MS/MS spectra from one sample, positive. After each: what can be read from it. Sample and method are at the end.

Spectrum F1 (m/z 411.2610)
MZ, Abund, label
116.0709, 25, C5H10NO2+
171.1496, 11, C9H19N2O+
213.1242, 100, C10H17N2O3+
214.1272, 10, 
Interpretation: [M+H]+ of C20H34N4O5; probably CC(C)C(N)C(=O)NC(C(=O)N1CCCC1C(=O)N1CCCC1C(=O)O)C(C)C or a near isomer. Class: Polypeptides. It comes off at 2.2 min.
Structure candidates for C20H34N4O5 [M+H]+, most likely first: 78% CC(C)C(N)C(=O)NC(C(=O)N1CCCC1C(=O)N1CCCC1C(=O)O)C(C)C; 22% none of these

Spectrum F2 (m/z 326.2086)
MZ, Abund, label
86.0962, 4, C5H12N+
98.0604, 11, C5H8NO+
110.0715, 6, C5H8N3+
126.0563, 4, C6H8NO2+
129.1026, 4, 
183.1500, 13, C10H19N2O+
195.1134, 6, C10H15N2O2+
213.1226, 3, 
229.1555, 100, C11H21N2O3+ loss of C5H7NO
230.1583, 13, 
296.0930, 3, 
326.2071, 9, C16H28N3O4+ precursor
Interpretation: Tentatively Pro-Pro-Ile, CCC(C)C(NC(=O)C1CCCN1C(=O)C1CCCN1)C(=O)O or a related isomer (C16H27N3O4, [M+H]+). It comes off at 2.3 min.
Structure candidates for C16H27N3O4 [M+H]+, most likely first: 20% Pro-Ile-Pro, CCC(C)C(NC(=O)C1CCCN1)C(=O)N1CCCC1C(=O)O; 11% Pro-Pro-Ile, CCC(C)C(NC(=O)C1CCCN1C(=O)C1CCCN1)C(=O)O; 8% Pro-Leu-Pro, CC(C)CC(NC(=O)C1CCCN1)C(=O)N1CCCC1C(=O)O; 5% Pro-Pro-Leu, CC(C)CC(NC(=O)C1CCCN1C(=O)C1CCCN1)C(=O)O; 56% none of these

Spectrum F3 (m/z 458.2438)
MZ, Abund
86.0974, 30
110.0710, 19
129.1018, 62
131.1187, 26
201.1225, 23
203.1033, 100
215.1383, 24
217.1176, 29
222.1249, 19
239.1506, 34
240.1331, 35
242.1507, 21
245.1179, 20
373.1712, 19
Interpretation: Low-mass fragments fit 86.0974 C5H12N+. Possible markers: 86.0974 (leucine or isoleucine immonium). It comes off at 2.3 min.

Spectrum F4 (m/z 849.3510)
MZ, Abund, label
231.0980, 48, 
242.1509, 35, C11H20N3O3+
244.0945, 36, 
245.0779, 77, 
262.1048, 76, 
346.1254, 72, 
358.1616, 40, 
375.1875, 44, 
475.1697, 99, 
560.2569, 31, 
570.2408, 29, 
588.2521, 72, 
716.3098, 30, 
849.3493, 100, C33H53N8O18+ precursor
Interpretation: Ion formula probably C33H53N8O18+. It comes off at 2.4 min.

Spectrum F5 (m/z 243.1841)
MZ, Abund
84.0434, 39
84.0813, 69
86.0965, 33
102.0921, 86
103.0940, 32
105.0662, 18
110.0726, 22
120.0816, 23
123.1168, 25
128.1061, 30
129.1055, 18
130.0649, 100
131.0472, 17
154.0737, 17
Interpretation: Low-mass fragments fit 86.0965 C5H12N+, 84.0813 C5H10N+. Possible markers: 86.0965 (leucine or isoleucine immonium), 84.0813 (lysine or pipecolate immonium). It comes off at 2.4 min.

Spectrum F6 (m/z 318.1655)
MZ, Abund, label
110.0722, 34, C5H8N3+
120.0836, 49, 
125.0732, 43, 
129.1029, 30, C6H13N2O+
130.0515, 31, C5H8NO3+
142.0876, 30, C7H12NO2+
146.0607, 30, C9H8NO+
153.1029, 33, C8H13N2O+
181.0976, 50, C9H13N2O2+
188.0712, 43, C11H10NO2+
203.1190, 36, C12H15N2O+
227.1193, 78, 
244.1676, 34, C11H22N3O3+ loss of C2H2O3
300.1722, 100, 
Interpretation: Ion formula probably C13H24N3O6+. It comes off at 2.5 min.

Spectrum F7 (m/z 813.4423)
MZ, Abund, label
183.1514, 25, C10H19N2O+
211.1467, 36, 
217.1210, 56, 
294.1835, 18, 
312.1951, 100, 
313.1973, 16, 
318.1693, 46, 
383.1954, 12, 
496.2801, 12, 
528.3081, 97, 
529.3103, 25, 
597.3299, 62, 
598.3321, 18, 
813.4436, 33, C36H61N8O13+ precursor
Interpretation: Ion C36H61N8O13+, likely [M+H]+ of C36H60N8O13; structure open. This scan alone may not settle the call. It comes off at 3.1 min.

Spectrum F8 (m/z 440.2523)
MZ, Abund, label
86.0967, 44, C5H12N+
116.0729, 42, 
120.0815, 80, C8H10N+
129.1027, 80, C6H13N2O+
147.0777, 52, C5H11N2O3+
167.0823, 63, C8H11N2O2+
186.1262, 49, C13H16N+
201.1254, 47, 
211.1452, 62, C11H19N2O2+
215.1394, 47, C10H19N2O3+
226.1558, 48, C11H20N3O2+
244.1290, 100, C10H18N3O4+
244.1656, 47, C11H22N3O3+
245.1299, 42, 
Interpretation: Ion C20H34N5O6+, likely [M+H]+ of C20H33N5O6; structure open. This scan alone may not settle the call. It comes off at 3.1 min.
Structure candidates for C20H33N5O6 [M+H]+, most likely first: 6% CCC(C)C(NC(=O)C1CCCN1C(=O)C1CCCN1C(=O)C(N)CC(N)=O)C(=O)O (in silico); 4% CC(C)CC(NC(=O)C1CCCN1C(=O)C1CCCN1C(=O)C(N)CC(N)=O)C(=O)O (in silico); 90% none of these

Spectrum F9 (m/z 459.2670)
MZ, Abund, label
98.0627, 7, 
126.0577, 14, 
136.0782, 7, 
169.1366, 28, 
195.1154, 7, 
197.1317, 25, 
201.1248, 9, C9H17N2O3+
215.1432, 8, 
217.1359, 11, C13H17N2O+
244.1695, 7, 
263.1433, 100, 
264.1451, 18, 
360.1969, 70, C13H26N7O5+ loss of C5H9NO
361.2008, 15, 
Interpretation: Ion formula probably C18H35N8O6+. This spectrum alone may not be enough to confirm it. It comes off at 3.4 min.

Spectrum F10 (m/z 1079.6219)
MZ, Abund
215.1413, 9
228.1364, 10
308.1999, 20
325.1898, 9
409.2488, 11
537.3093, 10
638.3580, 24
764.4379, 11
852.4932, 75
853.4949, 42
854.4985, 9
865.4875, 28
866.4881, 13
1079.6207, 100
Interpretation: Tentatively CCC(C)C(NC(=O)C(N)CC(N)=O)C(=O)N1CCCC1C(=O)N1CCCC1C(=O)NC(CC(C)C)C(=O)NC(C(=O)NC(CCC(N)=O)C(=O)NC(C(=O)N1CCCC1C(=O)NC(C(=O)O)C(C)C)C(C)O)C(C)O or a related isomer (C49H82N12O15, [M+H]+). Class: Polypeptides. It comes off at 3.5 min.
Structure candidates for C49H82N12O15 [M+H]+, most likely first: 34% CCC(C)C(NC(=O)C(N)CC(N)=O)C(=O)N1CCCC1C(=O)N1CCCC1C(=O)NC(CC(C)C)C(=O)NC(C(=O)NC(CCC(N)=O)C(=O)NC(C(=O)N1CCCC1C(=O)NC(C(=O)O)C(C)C)C(C)O)C(C)O; 3% CC(C)CC(NC(=O)C1CCCN1C(=O)C1CCCN1C(=O)C(CC(C)C)NC(=O)C(N)CC(N)=O)C(=O)NC(C(=O)NC(CCC(N)=O)C(=O)NC(C(=O)N1CCCC1C(=O)NC(C(=O)O)C(C)C)C(C)O)C(C)O (in silico); 63% none of these

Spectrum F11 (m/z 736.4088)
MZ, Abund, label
132.0815, 15, C9H10N+
201.1394, 34, C13H17N2+
211.1461, 17, 
213.1238, 100, C10H17N2O3+
214.1276, 13, 
229.1347, 28, C14H17N2O+
245.1285, 14, C14H17N2O2+
257.1293, 45, C15H17N2O2+
258.1333, 14, 
326.2053, 17, 
411.2028, 18, 
593.3432, 13, 
621.3367, 23, 
736.4031, 32, C38H54N7O8+ precursor
Interpretation: Ion C38H54N7O8+, likely [M+H]+ of C38H53N7O8; structure open. This scan alone may not settle the call. It comes off at 4.0 min.

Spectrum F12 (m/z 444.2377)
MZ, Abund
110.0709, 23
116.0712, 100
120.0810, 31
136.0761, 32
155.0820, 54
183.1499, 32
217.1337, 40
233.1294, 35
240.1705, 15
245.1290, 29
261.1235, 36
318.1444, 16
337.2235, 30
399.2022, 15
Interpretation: Low-mass fragments fit 116.0712 C5H10NO2+. It comes off at 4.0 min.

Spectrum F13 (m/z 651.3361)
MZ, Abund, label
147.0775, 21, C5H11N2O3+
155.0819, 12, C7H11N2O2+
167.0827, 21, C8H11N2O2+
183.1497, 29, C10H19N2O+
184.1092, 18, C8H14N3O2+
212.1036, 57, C9H14N3O3+
229.1541, 100, C11H21N2O3+
230.1135, 15, C9H16N3O4+
230.1556, 19, 
244.1290, 96, C10H18N3O4+
245.1256, 20, C9H17N4O4+
309.1491, 21, 
310.2133, 17, 
343.1937, 13, 
Interpretation: Ion C30H47N6O10+, likely [M+H]+ of C30H46N6O10; structure open. This scan alone may not settle the call. It comes off at 4.1 min.

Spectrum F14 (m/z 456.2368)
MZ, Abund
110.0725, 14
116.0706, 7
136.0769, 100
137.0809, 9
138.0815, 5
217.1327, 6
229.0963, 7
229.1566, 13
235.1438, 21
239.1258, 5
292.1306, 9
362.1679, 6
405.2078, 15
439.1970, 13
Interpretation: Candidate ion formulas, none certain: C19H39NO9P+ (86% of fragment height). Low-mass fragments fit 116.0706 C5H10NO2+. It comes off at 4.1 min.

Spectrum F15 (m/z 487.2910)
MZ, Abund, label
105.0711, 16, C8H9+
116.0713, 14, C5H10NO2+
120.0821, 14, C8H10N+
132.0806, 54, C9H10N+
188.1434, 95, C13H18N+
215.1397, 100, C10H19N2O3+
226.1189, 11, C10H16N3O3+
229.1335, 72, C14H17N2O+
230.1378, 13, 
245.1655, 71, C15H21N2O+
246.1653, 16, 
273.1594, 42, C16H21N2O2+
374.2066, 47, C20H28N3O4+
375.2103, 20, 
Interpretation: Ion C26H39N4O5+, likely [M+H]+ of C26H38N4O5; structure open. It comes off at 4.3 min.

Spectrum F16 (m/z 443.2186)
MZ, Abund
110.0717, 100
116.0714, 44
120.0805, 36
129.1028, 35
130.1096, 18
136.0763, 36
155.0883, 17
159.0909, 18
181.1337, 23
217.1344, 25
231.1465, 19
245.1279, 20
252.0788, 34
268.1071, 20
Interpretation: Low-mass fragments fit 116.0714 C5H10NO2+. It comes off at 4.3 min.

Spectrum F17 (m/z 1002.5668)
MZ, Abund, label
213.1591, 8, 
217.1328, 14, C13H17N2O+
229.1554, 28, C11H21N2O3+
245.1309, 14, 
261.1240, 11, 
286.1769, 9, 
376.2234, 14, 
383.2303, 100, 
384.2315, 26, 
620.3421, 10, 
627.3510, 42, 
628.3538, 20, 
790.4136, 18, 
1002.5650, 35, C52H76N9O11+ precursor
Interpretation: Ion C52H76N9O11+, likely [M+H]+ of C52H75N9O11; structure open. It comes off at 4.3 min.

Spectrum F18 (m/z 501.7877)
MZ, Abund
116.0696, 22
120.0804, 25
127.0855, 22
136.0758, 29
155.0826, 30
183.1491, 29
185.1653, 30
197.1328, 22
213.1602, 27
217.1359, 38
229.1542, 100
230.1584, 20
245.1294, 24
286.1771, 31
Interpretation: Low-mass fragments fit 116.0696 C5H10NO2+. It comes off at 4.3 min.

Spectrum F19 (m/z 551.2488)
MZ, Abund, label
120.0809, 49, C8H10N+
155.0829, 28, 
214.1275, 30, 
217.1299, 24, 
229.1547, 51, 
251.1393, 34, 
305.0882, 30, 
337.2211, 28, 
375.1619, 26, 
420.1536, 51, 
438.1625, 92, 
533.2377, 58, C27H34N4NaO6+ loss of H2O
534.2377, 31, 
551.2468, 100, C27H36N4NaO7+ precursor
Interpretation: Ion C27H36N4NaO7+, likely [M+Na]+ of C27H36N4O7; structure open. This scan alone may not settle the call. It comes off at 4.5 min.

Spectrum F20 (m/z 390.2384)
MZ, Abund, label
105.0708, 11, C8H9+
120.0810, 32, C8H10N+
129.1021, 8, C6H13N2O+
130.0661, 10, C9H8N+
131.0724, 7, 
132.0813, 69, C9H10N+
133.0853, 9, 
188.1433, 100, C13H18N+
189.1456, 16, 
231.1498, 38, C14H19N2O+
245.1643, 13, C15H21N2O+
273.1581, 14, C16H21N2O2+
277.1545, 72, C15H21N2O3+
278.1572, 7, 
Interpretation: Ion formula probably C21H32N3O4+. It comes off at 4.5 min.

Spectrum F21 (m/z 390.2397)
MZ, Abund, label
105.0679, 20, 
110.0715, 21, C5H8N3+
120.0816, 24, C8H10N+
121.0872, 12, 
130.0649, 18, C9H8N+
132.0811, 63, C9H10N+
149.0220, 17, 
156.0804, 15, C11H10N+
185.0897, 16, 
188.1441, 100, C13H18N+
231.1493, 24, C14H19N2O+
245.1651, 18, C15H21N2O+
277.1562, 48, 
311.0692, 12, 
Interpretation: Ion formula probably C21H32N3O4+. This scan alone may not settle the call. It comes off at 4.6 min.

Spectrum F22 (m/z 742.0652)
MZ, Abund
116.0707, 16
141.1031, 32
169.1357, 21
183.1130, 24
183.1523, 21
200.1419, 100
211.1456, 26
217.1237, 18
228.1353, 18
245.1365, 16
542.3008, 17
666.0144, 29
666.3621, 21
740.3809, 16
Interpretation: Low-mass fragments fit 169.1357 C9H17N2O+, 116.0707 C5H10NO2+. It comes off at 4.6 min.

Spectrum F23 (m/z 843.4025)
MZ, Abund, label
169.1328, 5, 
199.1488, 5, C15H19+
211.1406, 6, 
229.1559, 9, 
245.1126, 12, 
326.2059, 9, 
341.1850, 5, 
342.1752, 5, 
344.1845, 8, 
472.2833, 5, 
584.3199, 6, 
771.4065, 8, 
772.4315, 6, 
843.4030, 100, C41H56N8NaO10+ precursor
Interpretation: Ion C41H56N8NaO10+, likely [M+Na]+ of C41H56N8O10; structure open. Another ion of the same compound would help confirm this. It comes off at 4.6 min.

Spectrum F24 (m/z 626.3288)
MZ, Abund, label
84.0806, 11, C5H10N+
116.0706, 12, C5H10NO2+
183.1481, 48, 
184.1507, 10, 
206.0565, 12, C9H8N3O3+
211.1436, 42, C11H19N2O2+
229.1576, 16, C16H21O+
273.1336, 100, 
274.1373, 17, 
301.1276, 68, 
326.2050, 13, 
398.1819, 15, 
623.0316, 29, 
624.0336, 10, 
Interpretation: Ion C31H44N7O7+, likely [M+H]+ of C31H43N7O7; structure open. It comes off at 4.7 min.

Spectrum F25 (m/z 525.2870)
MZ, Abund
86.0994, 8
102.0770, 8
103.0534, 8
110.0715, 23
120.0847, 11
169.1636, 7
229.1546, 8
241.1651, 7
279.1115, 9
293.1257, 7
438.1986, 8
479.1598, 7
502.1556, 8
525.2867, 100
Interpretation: Unassigned. It comes off at 5.0 min.

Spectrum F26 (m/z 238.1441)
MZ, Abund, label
88.0488, 7, 
94.0667, 11, C6H8N+
97.9885, 7, C3NO3+
109.0633, 16, C7H9O+
119.0844, 25, C9H11+
121.0900, 13, 
135.1037, 14, 
136.1121, 50, C9H14N+
137.1148, 9, 
148.0762, 35, C9H10NO+ loss of C4H10O2
150.1290, 14, C10H16N+ loss of C3H4O3
162.0913, 11, C10H12NO+ loss of C3H8O2
178.1235, 100, C11H16NO+ loss of C2H4O2
238.1414, 9, C13H20NO3+ precursor
Interpretation: Ion C13H20NO3+, likely [M+H]+ of C13H19NO3; structure open. It comes off at 5.1 min.

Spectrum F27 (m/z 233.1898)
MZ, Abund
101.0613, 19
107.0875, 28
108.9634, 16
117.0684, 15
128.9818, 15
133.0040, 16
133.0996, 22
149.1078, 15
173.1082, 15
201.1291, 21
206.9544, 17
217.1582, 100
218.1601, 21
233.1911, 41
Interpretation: Ion formula probably C16H25O+. Some main peaks are unassigned, so the spectrum may be mixed. It comes off at 5.1 min.

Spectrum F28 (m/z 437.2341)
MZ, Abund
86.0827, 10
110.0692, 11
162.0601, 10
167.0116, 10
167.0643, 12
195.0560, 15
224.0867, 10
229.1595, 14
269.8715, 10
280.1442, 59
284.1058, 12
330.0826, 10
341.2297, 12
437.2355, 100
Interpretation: No annotation. It comes off at 5.1 min.

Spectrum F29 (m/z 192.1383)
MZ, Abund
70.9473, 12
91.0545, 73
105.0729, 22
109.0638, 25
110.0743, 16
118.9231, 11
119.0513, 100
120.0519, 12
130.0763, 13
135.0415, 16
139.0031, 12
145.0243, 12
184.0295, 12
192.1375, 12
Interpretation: Ion C12H18NO+, likely [M+H]+ of C12H17NO; structure open. Some main peaks are unassigned, so the spectrum may be mixed. It comes off at 5.1 min.

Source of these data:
Source given for the study: environmental samples
Acquired on: maXis
Study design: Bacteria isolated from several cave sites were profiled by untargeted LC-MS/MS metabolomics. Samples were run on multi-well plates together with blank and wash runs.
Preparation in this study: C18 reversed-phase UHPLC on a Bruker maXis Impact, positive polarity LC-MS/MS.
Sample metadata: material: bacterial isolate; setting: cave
Title: Cave Bacteria Metabolic Profiling
Keywords: Cave Bacteria
